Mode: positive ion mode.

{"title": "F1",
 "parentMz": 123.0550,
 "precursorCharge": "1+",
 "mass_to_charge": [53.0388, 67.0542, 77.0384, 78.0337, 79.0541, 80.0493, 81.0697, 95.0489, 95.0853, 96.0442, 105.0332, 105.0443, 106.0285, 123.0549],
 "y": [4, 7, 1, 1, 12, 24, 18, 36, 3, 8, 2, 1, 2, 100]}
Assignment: Ion formula C6H7N2O+; adduct and structure open. Observed at 0.2 min.

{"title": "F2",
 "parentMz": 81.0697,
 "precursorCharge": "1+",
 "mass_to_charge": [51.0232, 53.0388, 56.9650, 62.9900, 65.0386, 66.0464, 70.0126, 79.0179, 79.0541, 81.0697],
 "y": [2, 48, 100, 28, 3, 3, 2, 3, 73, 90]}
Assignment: Ion formula C6H9+; adduct and structure open. A better scan would help confirm this. Observed at 0.2 min.

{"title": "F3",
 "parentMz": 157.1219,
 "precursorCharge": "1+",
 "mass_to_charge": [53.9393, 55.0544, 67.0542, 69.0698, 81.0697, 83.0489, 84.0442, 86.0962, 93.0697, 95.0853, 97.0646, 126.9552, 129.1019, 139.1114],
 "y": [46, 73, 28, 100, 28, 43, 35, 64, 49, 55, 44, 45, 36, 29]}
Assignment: Losses from the precursor: H2O to 139.1114. Low-mass fragments fit 139.1114 C9H15O+, 129.1019 C6H13N2O+, 97.0646 C6H9O+, 95.0853 C7H11+, 86.0962 C5H12N+, 84.0442 C4H6NO+, 83.0489 C5H7O+, 81.0697 C6H9+, 69.0698 C5H9+, 67.0542 C5H7+, 55.0544 C4H7+. No confident formula. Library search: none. Observed at 0.2 min.

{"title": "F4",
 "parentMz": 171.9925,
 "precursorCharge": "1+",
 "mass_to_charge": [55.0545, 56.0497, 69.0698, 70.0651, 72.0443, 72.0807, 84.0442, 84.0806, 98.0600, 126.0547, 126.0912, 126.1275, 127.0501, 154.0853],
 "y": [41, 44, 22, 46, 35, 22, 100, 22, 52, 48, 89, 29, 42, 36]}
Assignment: No confident formula. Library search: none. Observed at 0.2 min.

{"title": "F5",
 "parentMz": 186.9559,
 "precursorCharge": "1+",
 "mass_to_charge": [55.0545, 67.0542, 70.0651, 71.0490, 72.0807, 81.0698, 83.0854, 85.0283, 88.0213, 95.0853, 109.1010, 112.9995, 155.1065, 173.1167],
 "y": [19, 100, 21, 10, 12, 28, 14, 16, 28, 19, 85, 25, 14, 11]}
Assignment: No confident formula. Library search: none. Observed at 0.2 min.

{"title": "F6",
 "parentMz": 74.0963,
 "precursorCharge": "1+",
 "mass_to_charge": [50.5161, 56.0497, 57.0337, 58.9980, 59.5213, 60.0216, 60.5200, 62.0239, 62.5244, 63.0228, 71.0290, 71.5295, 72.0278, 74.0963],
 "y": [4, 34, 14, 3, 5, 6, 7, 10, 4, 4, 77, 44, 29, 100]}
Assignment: Tentative composition C4H12N+. Some main peaks are unassigned, so the spectrum may be mixed. Observed at 0.2 min.

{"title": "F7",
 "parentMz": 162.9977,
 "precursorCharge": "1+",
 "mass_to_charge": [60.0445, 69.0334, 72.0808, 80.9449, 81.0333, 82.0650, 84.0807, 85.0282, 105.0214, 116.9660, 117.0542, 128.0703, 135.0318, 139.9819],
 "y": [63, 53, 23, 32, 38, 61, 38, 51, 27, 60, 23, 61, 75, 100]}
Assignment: Likely inorganic or metal-containing ion. A better scan would help confirm this. Observed at 0.2 min.

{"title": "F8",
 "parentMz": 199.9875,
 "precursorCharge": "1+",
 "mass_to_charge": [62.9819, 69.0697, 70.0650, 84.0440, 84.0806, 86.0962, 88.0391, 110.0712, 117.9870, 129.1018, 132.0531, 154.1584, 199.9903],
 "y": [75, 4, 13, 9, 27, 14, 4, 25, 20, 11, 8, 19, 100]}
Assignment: No confident formula. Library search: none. Observed at 0.2 min.

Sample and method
Sample origin: Mus musculus
MS platform: Q Exactive
Study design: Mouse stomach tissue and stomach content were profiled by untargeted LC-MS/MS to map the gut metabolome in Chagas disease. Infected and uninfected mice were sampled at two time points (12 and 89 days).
Sample metadata: material: stomach tissue; time: 89 days; stomach position: right; health: Chagas disease (infected); method: C8 reverse phase, positive ESI, Q Exactive Plus, ddMS2
Study: Mice GIMap Stomach Positive
Repository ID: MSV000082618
